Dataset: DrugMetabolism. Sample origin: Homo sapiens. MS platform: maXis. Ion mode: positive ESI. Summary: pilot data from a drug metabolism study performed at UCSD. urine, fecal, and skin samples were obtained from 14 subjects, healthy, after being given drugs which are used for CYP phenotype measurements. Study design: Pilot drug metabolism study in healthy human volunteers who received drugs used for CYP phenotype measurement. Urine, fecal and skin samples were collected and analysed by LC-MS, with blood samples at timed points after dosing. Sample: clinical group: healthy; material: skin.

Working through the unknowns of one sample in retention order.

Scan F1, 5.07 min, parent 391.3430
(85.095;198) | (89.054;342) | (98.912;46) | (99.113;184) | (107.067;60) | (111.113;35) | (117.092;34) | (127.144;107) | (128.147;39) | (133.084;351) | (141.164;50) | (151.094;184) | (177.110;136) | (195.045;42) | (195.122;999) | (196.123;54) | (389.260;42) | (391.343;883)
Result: Ion C22H47O5+, likely [M+H]+ of C22H46O5; structure open. A better scan would help confirm this.
Peaks:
  m/z 141.164 C10H21+
  m/z 151.094 C6H15O4+
  m/z 195.122 C8H19O5+ loss of C14H28
  m/z 391.343 C22H47O5+ precursor
Structure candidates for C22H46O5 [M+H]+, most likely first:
  2-[2-[2-(2-tetradecoxyethoxy)ethoxy]ethoxy]ethanol, CCCCCCCCCCCCCCOCCOCCOCCOCCO (28%)
  2-[2-[2-(2-tetradecan-6-yloxyethoxy)ethoxy]ethoxy]ethanol, CCCCCCCCC(CCCCC)OCCOCCOCCOCCO (5%)
  2-[2-[2-(2-tetradecan-7-yloxyethoxy)ethoxy]ethoxy]ethanol, CCCCCCCC(CCCCCC)OCCOCCOCCOCCO (3%)
  other (64%)

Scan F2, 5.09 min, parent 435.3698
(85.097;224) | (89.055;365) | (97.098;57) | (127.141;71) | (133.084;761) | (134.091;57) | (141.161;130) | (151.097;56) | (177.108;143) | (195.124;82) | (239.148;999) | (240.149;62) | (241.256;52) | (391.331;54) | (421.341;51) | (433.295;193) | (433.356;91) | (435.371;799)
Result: Ion C24H51O6+, likely [M+H]+ of C24H50O6; structure open. A better scan would help confirm this.
Peaks:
  m/z 151.097 C6H15O4+
  m/z 239.148 C10H23O6+ loss of C14H28
  m/z 435.371 C24H51O6+ precursor
Structure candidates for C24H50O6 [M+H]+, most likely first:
  CCCCCCCCCCCCCCOCCOCCOCCOCCOCCO (32%)
  CCCCCCCCOCCOCCOCCOCCOCCOCCCCCC (5%)
  CCCCCCCOCCOCCOCCOCCOCCOCCCCCCC (4%)
  other (59%)

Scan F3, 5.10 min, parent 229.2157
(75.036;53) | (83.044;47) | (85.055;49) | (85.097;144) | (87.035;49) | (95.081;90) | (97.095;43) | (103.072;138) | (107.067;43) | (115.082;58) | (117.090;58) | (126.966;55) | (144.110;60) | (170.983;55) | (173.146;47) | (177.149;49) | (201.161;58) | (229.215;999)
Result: Composition C14H29O2+; not identified further. A better scan would help confirm this.

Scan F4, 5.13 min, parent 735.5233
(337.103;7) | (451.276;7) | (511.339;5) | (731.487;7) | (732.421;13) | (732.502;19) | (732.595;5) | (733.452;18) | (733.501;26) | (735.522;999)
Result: Tentative composition C37H76NaO12+. Another ion of the same compound would help confirm this.

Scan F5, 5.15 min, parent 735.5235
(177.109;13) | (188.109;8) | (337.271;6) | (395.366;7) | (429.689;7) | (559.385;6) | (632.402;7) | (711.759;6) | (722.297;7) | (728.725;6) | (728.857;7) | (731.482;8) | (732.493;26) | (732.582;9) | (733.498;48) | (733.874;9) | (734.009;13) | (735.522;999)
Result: Tentative composition C37H76NaO12+. Another ion of the same compound would help confirm this.

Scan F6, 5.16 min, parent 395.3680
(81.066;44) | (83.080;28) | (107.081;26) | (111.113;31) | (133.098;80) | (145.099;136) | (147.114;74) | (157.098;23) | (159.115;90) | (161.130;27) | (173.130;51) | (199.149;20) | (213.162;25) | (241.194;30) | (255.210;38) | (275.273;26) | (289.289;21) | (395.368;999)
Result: Tentative composition C29H47+. Class: Steroids and steroid derivatives.
Peaks:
  m/z 145.099 C11H13+
  m/z 159.115 C12H15+
  m/z 161.130 C12H17+
  m/z 173.130 C13H17+
  m/z 199.149 C15H19+ loss of C14H28
  m/z 213.162 C16H21+ loss of C13H26
  m/z 241.194 C18H25+ loss of C11H22
  m/z 255.210 C19H27+ loss of C10H20
  m/z 275.273 C20H35+ loss of C9H12
  m/z 289.289 C21H37+ loss of C8H10
  m/z 395.368 C29H47+ precursor
Structure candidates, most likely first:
  Ikshusterol, CCC(CCC(C)C1CCC2C3C(O)C=C4CC(O)CCC4(C)C3CCC12C)C(C)C as [M+H-2H2O]+ (19%)
  Stigmast-4-ene-3,6-diol, CCC(CCC(C)C1CCC2C3CC(O)C4=CC(O)CCC4(C)C3CCC12C)C(C)C as [M+H-2H2O]+ (4%)
  CCC(CCC(C)C1CCC2C3C=CC4=CC=CCC4(C)C3CCC12C)C(C)C as [M+H]+ (4%)
  other (73%)

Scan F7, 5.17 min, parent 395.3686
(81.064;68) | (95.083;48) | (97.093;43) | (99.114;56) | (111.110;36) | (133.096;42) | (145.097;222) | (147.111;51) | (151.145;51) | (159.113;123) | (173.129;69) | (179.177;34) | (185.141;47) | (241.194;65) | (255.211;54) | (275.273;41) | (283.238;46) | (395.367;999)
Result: Tentative composition C29H47+. A better scan would help confirm this.

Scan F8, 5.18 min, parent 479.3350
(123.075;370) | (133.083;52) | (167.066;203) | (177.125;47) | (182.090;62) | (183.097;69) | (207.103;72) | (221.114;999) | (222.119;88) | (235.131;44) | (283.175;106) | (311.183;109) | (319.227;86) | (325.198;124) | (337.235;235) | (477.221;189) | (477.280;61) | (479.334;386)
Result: Ion C26H48NaO6+, likely [M+Na]+ of C26H48O6; structure open. A better scan would help confirm this.
Peaks:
  m/z 167.066 C7H12NaO3+
  m/z 183.097 C8H16NaO3+
  m/z 479.334 C26H48NaO6+ precursor
